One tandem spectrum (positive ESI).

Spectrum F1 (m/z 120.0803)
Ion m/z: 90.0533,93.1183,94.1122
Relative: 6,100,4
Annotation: Composition C8H10N+; not identified further. A better scan would help confirm this. Some main peaks are unassigned, so the spectrum may be mixed. Retention 8.0 min.

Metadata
Sample origin: Homo sapiens
Mass spectrometer: LTQ Orbitrap Velos (Thermo Scientific)
Study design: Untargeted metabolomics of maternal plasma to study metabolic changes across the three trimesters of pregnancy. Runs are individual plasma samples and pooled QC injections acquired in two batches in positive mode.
This injection: material: maternal plasma
Data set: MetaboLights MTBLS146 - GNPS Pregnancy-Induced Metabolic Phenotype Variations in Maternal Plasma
Keywords: Homo sapiens
MassIVE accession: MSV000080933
